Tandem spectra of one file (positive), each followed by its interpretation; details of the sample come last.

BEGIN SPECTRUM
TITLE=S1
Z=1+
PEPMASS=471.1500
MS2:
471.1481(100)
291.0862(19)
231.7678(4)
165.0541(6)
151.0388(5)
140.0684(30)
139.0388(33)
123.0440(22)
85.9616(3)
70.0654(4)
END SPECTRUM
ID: Precursor loses C6H12O6 to 291.0862. By mass alone: 70.0654 C4H8N+. RT = 83 s

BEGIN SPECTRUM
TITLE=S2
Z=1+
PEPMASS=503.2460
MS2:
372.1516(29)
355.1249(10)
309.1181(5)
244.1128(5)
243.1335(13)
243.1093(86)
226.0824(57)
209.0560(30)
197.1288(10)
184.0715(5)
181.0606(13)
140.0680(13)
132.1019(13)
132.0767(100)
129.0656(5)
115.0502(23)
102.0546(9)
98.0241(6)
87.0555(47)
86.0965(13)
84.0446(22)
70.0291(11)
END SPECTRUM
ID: Ion C20H35N6O9+, likely [M+H]+ of C20H34N6O9; structure open. A better scan would help confirm this. (p = 0.80). RT = 71 s.
Fragment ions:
- m/z 70.0291 C3H4NO+
- m/z 84.0446 C4H6NO+
- m/z 86.0965 C5H12N+
- m/z 87.0555 C3H7N2O+
- m/z 98.0241 C4H4NO2+
- m/z 102.0546 C4H8NO2+
- m/z 115.0502 C4H7N2O2+
- m/z 129.0656 C5H9N2O2+
- m/z 132.0767 C4H10N3O2+
- m/z 132.1019 C6H14NO2+
- m/z 181.0606 C8H9N2O3+
- m/z 184.0715 C7H10N3O3+
- m/z 197.1288 C10H17N2O2+
- m/z 226.0824 C9H12N3O4+
- m/z 243.1093 C9H15N4O4+
- m/z 243.1335 C11H19N2O4+
- m/z 355.1249 C14H19N4O7+
- m/z 372.1516 C14H22N5O7+

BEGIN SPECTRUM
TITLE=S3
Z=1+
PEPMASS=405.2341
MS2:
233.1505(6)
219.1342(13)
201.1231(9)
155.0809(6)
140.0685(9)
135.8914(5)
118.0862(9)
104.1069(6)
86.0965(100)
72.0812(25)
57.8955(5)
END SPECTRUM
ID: By mass alone: 118.0862 C5H12NO2+, 104.1069 C5H14NO+, 86.0965 C5H12N+, 72.0812 C4H10N+. Often a marker: 86.0965 (leucine or isoleucine immonium); isomers are possible. Ranked ion formulas (unconfirmed): C17H33N4O7+ 0.15. RT = 45 s

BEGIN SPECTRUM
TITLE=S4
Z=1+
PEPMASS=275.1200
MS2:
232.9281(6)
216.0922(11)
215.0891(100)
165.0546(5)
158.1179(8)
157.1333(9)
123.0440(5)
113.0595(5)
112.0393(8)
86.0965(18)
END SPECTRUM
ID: By mass alone: 86.0965 C5H12N+. Often a marker: 86.0965 (leucine or isoleucine immonium); isomers are possible. RT = 42 s

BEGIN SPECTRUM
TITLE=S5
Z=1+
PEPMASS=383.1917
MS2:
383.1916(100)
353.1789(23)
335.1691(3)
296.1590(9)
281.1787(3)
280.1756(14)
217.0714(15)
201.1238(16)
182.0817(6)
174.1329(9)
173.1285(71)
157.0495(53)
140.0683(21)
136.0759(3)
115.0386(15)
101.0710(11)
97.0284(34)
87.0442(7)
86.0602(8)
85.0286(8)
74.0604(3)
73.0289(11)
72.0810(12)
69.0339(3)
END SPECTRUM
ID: By mass alone: 115.0386 C5H7O3+, 101.0710 C4H9N2O+, 87.0442 C4H7O2+, 86.0602 C4H8NO+, 85.0286 C4H5O2+, 73.0289 C3H5O2+, 72.0810 C4H10N+. RT = 78 s

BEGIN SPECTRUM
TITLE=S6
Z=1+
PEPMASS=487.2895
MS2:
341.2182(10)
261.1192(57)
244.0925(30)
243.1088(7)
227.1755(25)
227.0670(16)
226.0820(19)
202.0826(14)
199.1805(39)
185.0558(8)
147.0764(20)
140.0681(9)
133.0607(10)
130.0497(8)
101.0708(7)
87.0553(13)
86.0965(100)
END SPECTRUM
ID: By mass alone: 147.0764 C5H11N2O3+, 130.0497 C5H8NO3+, 101.0708 C4H9N2O+, 87.0553 C3H7N2O+, 86.0965 C5H12N+. Often a marker: 86.0965 (leucine or isoleucine immonium); isomers are possible. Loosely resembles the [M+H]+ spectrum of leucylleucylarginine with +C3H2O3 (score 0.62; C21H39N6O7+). RT = 86 s

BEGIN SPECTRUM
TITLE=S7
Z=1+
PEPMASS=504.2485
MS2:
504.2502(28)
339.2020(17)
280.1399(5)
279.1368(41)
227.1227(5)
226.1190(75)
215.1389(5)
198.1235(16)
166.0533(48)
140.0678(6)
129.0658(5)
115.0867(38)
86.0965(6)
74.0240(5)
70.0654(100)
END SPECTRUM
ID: Ion formula probably C21H38N5O7S+. This spectrum alone may not be enough to confirm it. (p = 0.56). RT = 55 s.
Fragment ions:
- m/z 70.0654 C4H8N+
- m/z 74.0240 C2H4NO2+
- m/z 86.0965 C5H12N+
- m/z 115.0867 C5H11N2O+
- m/z 129.0658 C5H9N2O2+
- m/z 166.0533 C5H12NO3S+
- m/z 198.1235 C9H16N3O2+
- m/z 215.1389 C10H19N2O3+
- m/z 226.1190 C10H16N3O3+
- m/z 339.2020 C16H27N4O4+
- m/z 504.2502 C21H38N5O7S+ precursor

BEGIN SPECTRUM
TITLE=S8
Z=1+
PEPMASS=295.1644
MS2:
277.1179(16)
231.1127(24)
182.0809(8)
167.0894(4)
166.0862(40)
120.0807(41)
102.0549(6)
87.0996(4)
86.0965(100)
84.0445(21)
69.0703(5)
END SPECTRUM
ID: Tentatively H-Leu-Tyr-OH, CC(C)CC(N)C(=O)NC(Cc1ccc(O)cc1)C(=O)O or a related isomer (C15H22N2O4, [M+H]+). (p = 0.55). RT = 70 s.
Possible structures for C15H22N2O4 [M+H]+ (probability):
- H-Leu-Tyr-OH, CC(C)CC(N)C(=O)NC(Cc1ccc(O)cc1)C(=O)O, p=0.55
- Ile-Tyr, CCC(C)C(N)C(=O)NC(Cc1ccc(O)cc1)C(=O)O, p=0.11
- not listed, p=0.34
Fragment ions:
- m/z 69.0703 C5H9+
- m/z 84.0445 C4H6NO+
- m/z 86.0965 C5H12N+
- m/z 102.0549 C4H8NO2+
- m/z 120.0807 C8H10N+
- m/z 166.0862 C9H12NO2+
- m/z 182.0809 C9H12NO3+
- m/z 231.1127 C13H15N2O2+ (C2H8O2 lost)

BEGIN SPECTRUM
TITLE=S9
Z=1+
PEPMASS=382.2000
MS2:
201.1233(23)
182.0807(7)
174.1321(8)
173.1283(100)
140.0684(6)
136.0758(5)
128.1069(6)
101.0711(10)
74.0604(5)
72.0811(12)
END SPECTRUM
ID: Tentatively Thr-Val-Tyr, CC(C)C(NC(=O)C(N)C(C)O)C(=O)NC(Cc1ccc(O)cc1)C(=O)O or a related isomer (C18H27N3O6, [M+H]+). (p = 0.52). RT = 73 s.
Possible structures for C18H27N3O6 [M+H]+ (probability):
- Thr-Val-Tyr, CC(C)C(NC(=O)C(N)C(C)O)C(=O)NC(Cc1ccc(O)cc1)C(=O)O, p=0.20
- Val-Thr-Tyr, CC(C)C(N)C(=O)NC(C(=O)NC(Cc1ccc(O)cc1)C(=O)O)C(C)O, p=0.05
- Ser-Ile-Tyr, CCC(C)C(NC(=O)C(N)CO)C(=O)NC(Cc1ccc(O)cc1)C(=O)O, p=0.05
- not listed, p=0.70
Fragment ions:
- m/z 72.0811 C4H10N+
- m/z 74.0604 C3H8NO+
- m/z 101.0711 C4H9N2O+
- m/z 128.1069 C7H14NO+
- m/z 136.0758 C8H10NO+
- m/z 173.1283 C8H17N2O2+
- m/z 182.0807 C9H12NO3+
- m/z 201.1233 C9H17N2O3+

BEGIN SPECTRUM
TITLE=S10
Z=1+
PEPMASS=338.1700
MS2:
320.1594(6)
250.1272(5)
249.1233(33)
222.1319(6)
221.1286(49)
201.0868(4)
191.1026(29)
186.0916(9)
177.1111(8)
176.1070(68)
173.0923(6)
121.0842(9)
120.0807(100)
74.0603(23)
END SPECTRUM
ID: Tentatively Phe-Thr-Ala, CC(NC(=O)C(NC(=O)C(N)Cc1ccccc1)C(C)O)C(=O)O or a related isomer (C16H23N3O5, [M+H]+). (p = 0.63). RT = 85 s.
Possible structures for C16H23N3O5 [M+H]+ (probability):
- Phe-Thr-Ala, CC(NC(=O)C(NC(=O)C(N)Cc1ccccc1)C(C)O)C(=O)O, p=0.63
- not listed, p=0.37
Fragment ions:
- m/z 74.0603 C3H8NO+
- m/z 120.0807 C8H10N+
- m/z 173.0923 C7H13N2O3+
- m/z 176.1070 C11H14NO+
- m/z 186.0916 C12H12NO+
- m/z 191.1026 C7H15N2O4+
- m/z 201.0868 C8H13N2O4+
- m/z 221.1286 C12H17N2O2+
- m/z 249.1233 C13H17N2O3+ (C3H7NO2 lost)
- m/z 320.1594 C16H22N3O4+ (H2O lost)

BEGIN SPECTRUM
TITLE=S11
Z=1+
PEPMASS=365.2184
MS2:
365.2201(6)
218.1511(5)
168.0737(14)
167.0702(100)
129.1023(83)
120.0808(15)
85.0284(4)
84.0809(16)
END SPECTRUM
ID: By mass alone: 120.0808 C8H10N+, 84.0809 C5H10N+. Often a marker: 84.0809 (lysine or pipecolate immonium); isomers are possible. Ranked ion formulas (unconfirmed): C18H29N4O4+ 0.42. RT = 48 s

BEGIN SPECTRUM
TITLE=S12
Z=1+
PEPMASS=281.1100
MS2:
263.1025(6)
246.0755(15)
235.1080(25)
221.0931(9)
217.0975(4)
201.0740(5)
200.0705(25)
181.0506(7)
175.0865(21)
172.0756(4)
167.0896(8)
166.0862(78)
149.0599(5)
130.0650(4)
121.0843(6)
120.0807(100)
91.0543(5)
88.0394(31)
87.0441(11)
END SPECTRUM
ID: By mass alone: 120.0807 C8H10N+, 91.0543 C7H7+, 88.0394 C3H6NO2+, 87.0441 C4H7O2+. Often a marker: 120.0807 (phenylalanine immonium); isomers are possible. RT = 67 s

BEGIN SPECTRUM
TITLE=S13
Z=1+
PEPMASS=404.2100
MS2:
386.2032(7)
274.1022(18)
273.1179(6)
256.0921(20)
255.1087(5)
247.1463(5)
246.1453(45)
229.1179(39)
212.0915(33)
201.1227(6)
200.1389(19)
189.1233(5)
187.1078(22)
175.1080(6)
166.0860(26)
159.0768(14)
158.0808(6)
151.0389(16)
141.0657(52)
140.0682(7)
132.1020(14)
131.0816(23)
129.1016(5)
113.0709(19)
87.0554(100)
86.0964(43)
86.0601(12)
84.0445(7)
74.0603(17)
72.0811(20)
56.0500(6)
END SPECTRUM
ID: By mass alone: 141.0657 C6H9N2O2+, 131.0816 C5H11N2O2+, 113.0709 C5H9N2O+, 87.0554 C3H7N2O+, 86.0964 C5H12N+, 86.0601 C4H8NO+, 84.0445 C4H6NO+, 74.0603 C3H8NO+, 72.0811 C4H10N+, 56.0500 C3H6N+. Often a marker: 86.0964 (leucine or isoleucine immonium); isomers are possible. RT = 58 s

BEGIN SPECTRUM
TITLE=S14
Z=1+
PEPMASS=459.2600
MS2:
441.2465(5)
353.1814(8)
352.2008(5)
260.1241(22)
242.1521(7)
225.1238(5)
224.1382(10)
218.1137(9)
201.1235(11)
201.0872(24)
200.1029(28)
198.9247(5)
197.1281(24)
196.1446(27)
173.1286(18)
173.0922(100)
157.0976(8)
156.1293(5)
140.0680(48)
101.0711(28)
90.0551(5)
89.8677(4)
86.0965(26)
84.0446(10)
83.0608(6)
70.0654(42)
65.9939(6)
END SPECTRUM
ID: Ion formula probably C24H35N4O5+. (p = 0.74). RT = 59 s.
Fragment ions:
- m/z 70.0654 C4H8N+
- m/z 83.0608 C4H7N2+
- m/z 84.0446 C4H6NO+
- m/z 86.0965 C5H12N+
- m/z 90.0551 C3H8NO2+
- m/z 101.0711 C4H9N2O+
- m/z 157.0976 C7H13N2O2+
- m/z 173.0922 C7H13N2O3+
- m/z 173.1286 C8H17N2O2+
- m/z 196.1446 C10H18N3O+
- m/z 197.1281 C10H17N2O2+
- m/z 200.1029 C8H14N3O3+
- m/z 201.0872 C8H13N2O4+
- m/z 201.1235 C9H17N2O3+
- m/z 218.1137 C8H16N3O4+
- m/z 224.1382 C11H18N3O2+
- m/z 225.1238 C11H17N2O3+
- m/z 260.1241 C10H18N3O5+
- m/z 352.2008 C21H26N3O2+
- m/z 353.1814 C16H25N4O5+

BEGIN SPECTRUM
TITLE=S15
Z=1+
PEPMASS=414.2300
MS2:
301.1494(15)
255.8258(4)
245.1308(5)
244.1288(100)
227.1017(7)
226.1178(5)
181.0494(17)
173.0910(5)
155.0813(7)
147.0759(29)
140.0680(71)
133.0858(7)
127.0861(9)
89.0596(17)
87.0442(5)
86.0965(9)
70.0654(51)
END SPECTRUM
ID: By mass alone: 147.0759 C5H11N2O3+, 89.0596 C4H9O2+, 86.0965 C5H12N+, 70.0654 C4H8N+. Often a marker: 89.0596 (polyethylene glycol unit), 70.0654 (proline immonium); isomers are possible. RT = 65 s

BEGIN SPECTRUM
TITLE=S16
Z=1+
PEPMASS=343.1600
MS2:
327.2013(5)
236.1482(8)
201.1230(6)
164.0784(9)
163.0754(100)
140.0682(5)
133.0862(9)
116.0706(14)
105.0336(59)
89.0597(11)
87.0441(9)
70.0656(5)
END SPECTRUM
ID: By mass alone: 133.0862 C6H13O3+, 116.0706 C5H10NO2+, 89.0597 C4H9O2+, 87.0441 C4H7O2+. RT = 53 s

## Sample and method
Source: Homo sapiens
Instrument: Q Exactive
Extract: ethanol-water (9:1)
Method: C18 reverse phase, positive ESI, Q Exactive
Time: day 3
Material: oral cavity swab
